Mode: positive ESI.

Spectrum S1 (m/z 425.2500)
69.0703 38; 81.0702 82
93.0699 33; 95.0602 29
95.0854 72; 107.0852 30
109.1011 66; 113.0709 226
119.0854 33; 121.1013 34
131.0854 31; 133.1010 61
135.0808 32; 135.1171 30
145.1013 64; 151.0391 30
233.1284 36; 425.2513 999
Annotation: Candidate ion formulas, none certain: C19H33N6O5+ 0.20. Fragments with one fitting formula: 145.1013 C11H13+, 135.1171 C10H15+, 135.0808 C9H11O+, 133.1010 C10H13+, 131.0854 C10H11+, 121.1013 C9H13+, 119.0854 C9H11+, 113.0709 C5H9N2O+, 109.1011 C8H13+, 107.0852 C8H11+, 95.0854 C7H11+, 95.0602 C5H7N2+, 93.0699 C7H9+, 81.0702 C6H9+, 69.0703 C5H9+. RT 4.1 min.

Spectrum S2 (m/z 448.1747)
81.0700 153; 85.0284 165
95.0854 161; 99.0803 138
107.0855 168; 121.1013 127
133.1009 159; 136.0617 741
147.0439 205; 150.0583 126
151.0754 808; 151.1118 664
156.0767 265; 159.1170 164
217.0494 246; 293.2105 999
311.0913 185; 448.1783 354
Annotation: Composition C26H26NO6+; not identified further. This scan alone may not settle the call. Confidence 0.95. RT 4.2 min.
Peaks: 81.0700 C6H9+; 85.0284 C4H5O2+; 95.0854 C7H11+; 99.0803 C6H11O+; 107.0855 C8H11+; 121.1013 C9H13+; 133.1009 C10H13+; 147.0439 C9H7O2+; 151.0754 C9H11O2+; 151.1118 C10H15O+; 159.1170 C12H15+; 217.0494 C12H9O4+; 311.0913 C18H15O5+; 448.1783 C26H26NO6+ (precursor)

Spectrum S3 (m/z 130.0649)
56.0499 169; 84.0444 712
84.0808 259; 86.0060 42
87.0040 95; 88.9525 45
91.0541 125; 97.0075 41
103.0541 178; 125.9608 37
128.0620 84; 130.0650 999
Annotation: Best ion formula, uncertain: C9H8N+. RT 4.1 min.

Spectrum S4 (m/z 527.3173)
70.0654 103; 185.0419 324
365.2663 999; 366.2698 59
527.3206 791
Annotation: Mass differences fit C6H10O5 to 365.2663. Fragments with one fitting formula: 70.0654 C4H8N+. RT 4.0 min.

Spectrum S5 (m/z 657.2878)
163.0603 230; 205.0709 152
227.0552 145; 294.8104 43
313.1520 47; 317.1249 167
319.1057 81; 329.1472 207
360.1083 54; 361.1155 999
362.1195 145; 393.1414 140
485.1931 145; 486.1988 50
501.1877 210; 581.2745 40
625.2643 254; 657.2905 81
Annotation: C34H42N4NaO8+; most likely C34H42N4O8 as [M+Na]+. No structure assigned. Likely class: Tetrapyrroles and derivatives. Confidence 0.85. RT 4.0 min.
Peaks: 163.0603 C6H11O5+; 205.0709 C8H13O6+; 227.0552 C10H11O6+; 313.1520 C16H22N2NaO3+; 319.1057 C17H16N2NaO3+; 329.1472 C16H22N2NaO4+; 360.1083 C18H18NO7+; 501.1877 C28H30NaO7+; 625.2643 C33H38N4NaO7+ (loss of CH4O); 657.2905 C34H42N4NaO8+ (precursor)

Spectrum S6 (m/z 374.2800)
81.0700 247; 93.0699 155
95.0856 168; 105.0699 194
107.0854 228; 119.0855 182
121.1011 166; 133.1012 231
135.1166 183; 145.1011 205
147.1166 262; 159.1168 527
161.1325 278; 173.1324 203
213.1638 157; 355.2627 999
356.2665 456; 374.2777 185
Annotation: Fragments with one fitting formula: 173.1324 C13H17+, 161.1325 C12H17+, 159.1168 C12H15+, 147.1166 C11H15+, 145.1011 C11H13+, 135.1166 C10H15+, 133.1012 C10H13+, 121.1011 C9H13+, 119.0855 C9H11+, 107.0854 C8H11+, 105.0699 C8H9+, 95.0856 C7H11+, 93.0699 C7H9+, 81.0700 C6H9+. RT 4.1 min.

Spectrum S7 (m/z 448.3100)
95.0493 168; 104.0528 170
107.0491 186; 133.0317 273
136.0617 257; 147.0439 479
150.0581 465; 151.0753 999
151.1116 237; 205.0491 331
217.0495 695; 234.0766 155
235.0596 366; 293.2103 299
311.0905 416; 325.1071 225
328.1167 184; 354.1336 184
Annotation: Fragments with one fitting formula: 151.1116 C10H15O+, 136.0617 C5H6N5+, 107.0491 C7H7O+, 95.0493 C6H7O+. Commonly read as 136.0617 (protonated adenine), though other structures fit. RT 4.2 min.

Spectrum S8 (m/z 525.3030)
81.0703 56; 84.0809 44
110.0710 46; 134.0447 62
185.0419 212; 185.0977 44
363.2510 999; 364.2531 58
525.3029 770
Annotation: Mass differences fit C6H10O5 to 363.2510. Fragments with one fitting formula: 81.0703 C6H9+. RT 4.1 min.

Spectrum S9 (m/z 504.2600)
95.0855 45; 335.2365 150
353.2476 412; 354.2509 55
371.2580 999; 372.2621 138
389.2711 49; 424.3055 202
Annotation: Best ion formula, uncertain: C24H42NO8S+. RT 4.2 min.

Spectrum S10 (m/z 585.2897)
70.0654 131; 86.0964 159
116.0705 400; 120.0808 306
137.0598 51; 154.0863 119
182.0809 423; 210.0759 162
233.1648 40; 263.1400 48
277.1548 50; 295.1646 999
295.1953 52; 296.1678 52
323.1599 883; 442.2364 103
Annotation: C30H41N4O8+; most likely C30H40N4O8 as [M+H]+. No structure assigned. Confidence 0.77. RT 4.2 min.
Peaks: 70.0654 C4H8N+; 86.0964 C5H12N+; 116.0705 C5H10NO2+; 120.0808 C8H10N+; 137.0598 C8H9O2+; 154.0863 C8H12NO2+; 182.0809 C9H12NO3+; 210.0759 C10H12NO4+; 233.1648 C14H21N2O+; 263.1400 C14H19N2O3+; 277.1548 C15H21N2O3+; 295.1646 C15H23N2O4+; 323.1599 C16H23N2O5+; 442.2364 C29H32NO3+

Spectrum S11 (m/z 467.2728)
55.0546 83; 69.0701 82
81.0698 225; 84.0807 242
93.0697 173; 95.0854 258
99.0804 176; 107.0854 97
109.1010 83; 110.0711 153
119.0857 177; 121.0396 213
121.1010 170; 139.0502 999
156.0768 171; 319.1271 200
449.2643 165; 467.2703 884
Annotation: Fragments with one fitting formula: 156.0768 C6H10N3O2+, 139.0502 C6H7N2O2+, 121.1010 C9H13+, 119.0857 C9H11+, 110.0711 C5H8N3+, 109.1010 C8H13+, 107.0854 C8H11+, 99.0804 C6H11O+, 95.0854 C7H11+, 93.0697 C7H9+, 84.0807 C5H10N+, 81.0698 C6H9+, 69.0701 C5H9+, 55.0546 C4H7+. Commonly read as 110.0711 (histidine immonium), 84.0807 (lysine or pipecolate immonium), though other structures fit. RT 4.1 min.

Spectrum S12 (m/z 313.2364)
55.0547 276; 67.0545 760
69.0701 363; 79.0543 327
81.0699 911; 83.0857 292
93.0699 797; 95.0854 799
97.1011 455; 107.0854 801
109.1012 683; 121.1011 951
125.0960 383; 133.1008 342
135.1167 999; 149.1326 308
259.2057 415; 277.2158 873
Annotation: A weak lead: FA 18:1;O3, C18H34O5, [M+H-H2O]+. Confidence 0.50. RT 4.2 min.
Peaks: 55.0547 C4H7+; 67.0545 C5H7+; 69.0701 C5H9+; 79.0543 C6H7+; 81.0699 C6H9+; 83.0857 C6H11+; 93.0699 C7H9+; 95.0854 C7H11+; 97.1011 C7H13+; 107.0854 C8H11+; 109.1012 C8H13+; 121.1011 C9H13+; 125.0960 C8H13O+; 133.1008 C10H13+; 135.1167 C10H15+; 149.1326 C11H17+; 259.2057 C18H27O+ (loss of 3 H2O); 277.2158 C18H29O2+ (loss of 2 H2O)

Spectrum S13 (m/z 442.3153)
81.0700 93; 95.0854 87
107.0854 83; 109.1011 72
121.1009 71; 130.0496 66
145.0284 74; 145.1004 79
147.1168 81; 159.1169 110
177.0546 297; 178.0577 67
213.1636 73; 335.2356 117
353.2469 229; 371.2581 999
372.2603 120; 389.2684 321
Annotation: [M+NH4]+ of C24H40O6; a weak lead is alpha-Phocaecholic acid, CC(CC(O)C(=O)O)C1CCC2C3C(O)CC4CC(O)CCC4(C)C3CC(O)C12C or something close to it. Likely class: Steroids and steroid derivatives. Confidence 0.51. RT 4.3 min.
Peaks: 81.0700 C6H9+; 95.0854 C7H11+; 107.0854 C8H11+; 109.1011 C8H13+; 121.1009 C9H13+; 145.0284 C9H5O2+; 145.1004 C11H13+; 147.1168 C11H15+; 159.1169 C12H15+; 177.0546 C10H9O3+; 213.1636 C16H21+; 353.2469 C24H33O2+ (loss of H11NO4); 371.2581 C24H35O3+ (loss of H9NO3); 389.2684 C24H37O4+ (loss of 2 H2O + NH3)
Candidates for C24H40O6 [M+NH4]+, with the chance of each: alpha-Phocaecholic acid, CC(CC(O)C(=O)O)C1CCC2C3C(O)CC4CC(O)CCC4(C)C3CC(O)C12C (0.29); CC(CC(O)C(=O)O)C1CC(O)C2C3C(O)CC4CC(O)CCC4(C)C3CCC12C (0.11); 1b,3a,7b-Trihydroxy-5b-cholanoic acid, CC12CCC3C(C(O)CC4CC(O)CC(O)C43C)C1CCC2C(O)CCCC(=O)O (0.08); CC(CCC(=O)O)C1CCC2C3C(O)CC4CC(O)CCC4(CO)C3CC(O)C12C (0.04); CC(CCC(=O)O)C1(O)CCC2C3C(O)CC4CC(O)CCC4(C)C3CC(O)C21C (0.03); something else (0.45)

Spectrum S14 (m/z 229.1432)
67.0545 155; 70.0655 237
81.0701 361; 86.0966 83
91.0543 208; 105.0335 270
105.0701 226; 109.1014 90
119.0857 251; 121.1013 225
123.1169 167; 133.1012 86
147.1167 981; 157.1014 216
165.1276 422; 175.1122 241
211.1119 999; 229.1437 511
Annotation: Mass differences fit 3 H2O to 175.1122, CH2O2 + H2O to 165.1276. Fragments with one fitting formula: 165.1276 C11H17O+, 123.1169 C9H15+, 121.1013 C9H13+, 109.1014 C8H13+, 86.0966 C5H12N+, 81.0701 C6H9+, 70.0655 C4H8N+, 67.0545 C5H7+. Commonly read as 70.0655 (proline immonium), though other structures fit. RT 4.0 min.

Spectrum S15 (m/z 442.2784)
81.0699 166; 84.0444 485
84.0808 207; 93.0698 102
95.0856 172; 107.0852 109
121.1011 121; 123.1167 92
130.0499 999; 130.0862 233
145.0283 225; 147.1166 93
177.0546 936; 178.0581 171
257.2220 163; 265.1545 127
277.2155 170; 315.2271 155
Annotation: Best ion formula, uncertain: C23H40NO7+. Confidence 0.56. RT 4.1 min.
Peaks: 81.0699 C6H9+; 84.0444 C4H6NO+; 84.0808 C5H10N+; 93.0698 C7H9+; 95.0856 C7H11+; 107.0852 C8H11+; 121.1011 C9H13+; 123.1167 C9H15+; 130.0499 C5H8NO3+; 130.0862 C6H12NO2+; 145.0283 C9H5O2+; 147.1166 C11H15+; 177.0546 C10H9O3+; 277.2155 C18H29O2+

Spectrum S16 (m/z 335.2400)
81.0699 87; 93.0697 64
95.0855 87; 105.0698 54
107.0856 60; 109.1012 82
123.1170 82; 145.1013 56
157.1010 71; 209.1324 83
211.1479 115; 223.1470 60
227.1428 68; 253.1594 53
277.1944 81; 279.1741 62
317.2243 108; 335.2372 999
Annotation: Fragments with one fitting formula: 145.1013 C11H13+, 123.1170 C9H15+, 109.1012 C8H13+, 107.0856 C8H11+, 105.0698 C8H9+, 95.0855 C7H11+, 93.0697 C7H9+, 81.0699 C6H9+. RT 4.2 min.

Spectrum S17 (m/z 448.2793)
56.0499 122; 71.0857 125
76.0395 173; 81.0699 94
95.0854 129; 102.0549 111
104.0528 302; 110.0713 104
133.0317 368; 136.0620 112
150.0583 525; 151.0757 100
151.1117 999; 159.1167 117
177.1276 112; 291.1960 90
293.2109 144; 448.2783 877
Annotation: Fragments with one fitting formula: 159.1167 C12H15+, 151.1117 C10H15O+, 151.0757 C9H11O2+, 136.0620 C5H6N5+, 110.0713 C5H8N3+, 102.0549 C4H8NO2+, 95.0854 C7H11+, 81.0699 C6H9+, 76.0395 C2H6NO2+, 71.0857 C5H11+, 56.0499 C3H6N+. RT 4.2 min.

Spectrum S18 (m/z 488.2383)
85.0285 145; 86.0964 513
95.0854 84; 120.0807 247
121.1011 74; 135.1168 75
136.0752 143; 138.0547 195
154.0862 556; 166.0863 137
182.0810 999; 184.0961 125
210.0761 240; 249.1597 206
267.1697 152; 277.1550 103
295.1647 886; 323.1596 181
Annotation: Best ion formula, uncertain: C25H34N3O7+. Confidence 0.54. RT 4.2 min.
Peaks: 85.0285 C4H5O2+; 86.0964 C5H12N+; 95.0854 C7H11+; 120.0807 C8H10N+; 121.1011 C9H13+; 135.1168 C10H15+; 136.0752 C8H10NO+; 138.0547 C7H8NO2+; 154.0862 C8H12NO2+; 166.0863 C9H12NO2+; 182.0810 C9H12NO3+; 184.0961 C9H14NO3+; 210.0761 C10H12NO4+; 249.1597 C14H21N2O2+; 267.1697 C14H23N2O3+; 277.1550 C15H21N2O3+; 295.1647 C15H23N2O4+; 323.1596 C16H23N2O5+

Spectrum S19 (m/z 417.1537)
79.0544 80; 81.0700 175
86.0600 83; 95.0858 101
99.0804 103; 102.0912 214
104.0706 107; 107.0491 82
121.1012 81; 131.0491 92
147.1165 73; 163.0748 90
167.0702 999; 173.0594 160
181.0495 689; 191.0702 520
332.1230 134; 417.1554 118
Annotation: Best ion formula, uncertain: C22H25O8+. Confidence 0.62. RT 4.1 min.
Peaks: 79.0544 C6H7+; 81.0700 C6H9+; 95.0858 C7H11+; 99.0804 C6H11O+; 107.0491 C7H7O+; 121.1012 C9H13+; 131.0491 C9H7O+; 147.1165 C11H15+; 163.0748 C10H11O2+; 167.0702 C9H11O3+; 173.0594 C11H9O2+; 181.0495 C9H9O4+; 191.0702 C11H11O3+; 417.1554 C22H25O8+ (precursor)

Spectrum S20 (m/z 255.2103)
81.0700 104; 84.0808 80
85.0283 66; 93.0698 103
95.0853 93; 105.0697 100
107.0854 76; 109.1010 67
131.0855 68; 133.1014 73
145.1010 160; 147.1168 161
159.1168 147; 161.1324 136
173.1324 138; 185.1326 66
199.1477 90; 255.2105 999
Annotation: Mass differences fit C4H8 to 199.1477. Fragments with one fitting formula: 173.1324 C13H17+, 161.1324 C12H17+, 159.1168 C12H15+, 147.1168 C11H15+, 145.1010 C11H13+, 133.1014 C10H13+, 131.0855 C10H11+, 109.1010 C8H13+, 107.0854 C8H11+, 105.0697 C8H9+, 95.0853 C7H11+, 93.0698 C7H9+, 81.0700 C6H9+. RT 4.2 min.

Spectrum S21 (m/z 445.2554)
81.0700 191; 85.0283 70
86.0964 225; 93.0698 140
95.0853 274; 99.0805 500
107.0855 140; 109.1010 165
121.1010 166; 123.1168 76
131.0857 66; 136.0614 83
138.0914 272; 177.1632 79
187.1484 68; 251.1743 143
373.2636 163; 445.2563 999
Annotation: Candidate ion formulas, none certain: C22H33N6O4+ 0.16. Fragments with one fitting formula: 138.0914 C8H12NO+, 136.0614 C5H6N5+, 131.0857 C10H11+, 123.1168 C9H15+, 121.1010 C9H13+, 109.1010 C8H13+, 107.0855 C8H11+, 99.0805 C6H11O+, 95.0853 C7H11+, 93.0698 C7H9+, 86.0964 C5H12N+, 85.0283 C4H5O2+, 81.0700 C6H9+. Commonly read as 136.0614 (protonated adenine), 86.0964 (leucine or isoleucine immonium), though other structures fit. RT 4.3 min.

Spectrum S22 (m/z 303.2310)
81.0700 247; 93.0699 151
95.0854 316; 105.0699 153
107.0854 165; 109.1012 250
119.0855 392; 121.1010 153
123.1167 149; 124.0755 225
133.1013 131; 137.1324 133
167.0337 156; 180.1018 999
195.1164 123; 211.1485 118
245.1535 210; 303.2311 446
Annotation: Composition C20H31O2+; not identified further. Confidence 1.00. RT 4.2 min.
Peaks: 81.0700 C6H9+; 93.0699 C7H9+; 95.0854 C7H11+; 105.0699 C8H9+; 107.0854 C8H11+; 109.1012 C8H13+; 119.0855 C9H11+; 121.1010 C9H13+; 123.1167 C9H15+; 133.1013 C10H13+; 137.1324 C10H17+; 245.1535 C16H21O2+ (loss of C4H10); 303.2311 C20H31O2+ (precursor)

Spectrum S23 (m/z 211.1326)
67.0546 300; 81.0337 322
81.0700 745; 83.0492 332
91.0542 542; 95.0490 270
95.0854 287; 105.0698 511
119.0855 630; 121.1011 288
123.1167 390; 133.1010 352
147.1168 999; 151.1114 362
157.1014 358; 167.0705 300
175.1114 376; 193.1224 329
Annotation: A weak lead: FA 12:2;O2, C12H20O4, [M+H-H2O]+. Confidence 0.57. RT 4.0 min.
Peaks: 67.0546 C5H7+; 81.0337 C5H5O+; 81.0700 C6H9+; 83.0492 C5H7O+; 91.0542 C7H7+; 95.0490 C6H7O+; 95.0854 C7H11+; 105.0698 C8H9+; 119.0855 C9H11+ (loss of C3H8O3); 121.1011 C9H13+ (loss of C3H6O3); 123.1167 C9H15+ (loss of C3H4O3); 133.1010 C10H13+ (loss of C2H6O3); 147.1168 C11H15+ (loss of CH2O2 + H2O); 151.1114 C10H15O+ (loss of C2H4O2); 157.1014 C12H13+ (loss of 3 H2O); 167.0705 C9H11O3+ (loss of C3H8); 175.1114 C12H15O+ (loss of 2 H2O); 193.1224 C12H17O2+ (loss of H2O)

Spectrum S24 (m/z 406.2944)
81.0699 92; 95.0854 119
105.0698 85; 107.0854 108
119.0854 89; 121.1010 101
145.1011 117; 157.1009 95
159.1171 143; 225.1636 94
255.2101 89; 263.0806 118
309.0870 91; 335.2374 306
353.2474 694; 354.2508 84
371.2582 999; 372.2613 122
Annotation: C24H40NO4+; most likely C24H36O4 as [M+NH4]+. No structure assigned. Likely class: Steroids and steroid derivatives. Confidence 0.83. RT 4.2 min.
Peaks: 81.0699 C6H9+; 95.0854 C7H11+; 105.0698 C8H9+; 107.0854 C8H11+; 119.0854 C9H11+; 121.1010 C9H13+; 145.1011 C11H13+; 157.1009 C12H13+; 159.1171 C12H15+; 255.2101 C19H27+; 335.2374 C24H31O+ (loss of H9NO3); 353.2474 C24H33O2+ (loss of 2 H2O + NH3); 371.2582 C24H35O3+ (loss of H2O + NH3)
Candidates for C24H36O4 [M+NH4]+, with the chance of each: 3,12-Diketocholanic acid, CC(CCC(=O)O)C1CCC2C3CCC4CC(=O)CCC4(C)C3CC(=O)C12C (0.30); 3,7-Diketocholanic acid, CC(CCC(=O)O)C1CCC2C3C(=O)CC4CC(=O)CCC4(C)C3CCC12C (0.08); something else (0.62)

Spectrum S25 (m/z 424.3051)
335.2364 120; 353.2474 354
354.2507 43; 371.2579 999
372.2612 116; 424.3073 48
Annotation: [M+NH4]+ of C24H38O5; probably 3-Dehydrocholic acid, CC(CCC(=O)O)C1CCC2C3C(O)CC4CC(=O)CCC4(C)C3CC(O)C12C or a near isomer. Likely class: Steroids and steroid derivatives. Confidence 0.88. RT 4.2 min.
Peaks: 335.2364 C24H31O+ (loss of H11NO4); 353.2474 C24H33O2+ (loss of H9NO3); 371.2579 C24H35O3+ (loss of 2 H2O + NH3); 424.3073 C24H42NO5+ (precursor)
Candidates for C24H38O5 [M+NH4]+, with the chance of each: 3-Dehydrocholic acid, CC(CCC(=O)O)C1CCC2C3C(O)CC4CC(=O)CCC4(C)C3CC(O)C12C (0.39); something else (0.61)

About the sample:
Source: Homo sapiens
Instrument: Q Exactive
Preparation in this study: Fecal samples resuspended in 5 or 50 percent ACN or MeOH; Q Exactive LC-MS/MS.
Extract: 5% methanol
Material: feces
Project: Fecal characterization test dataset
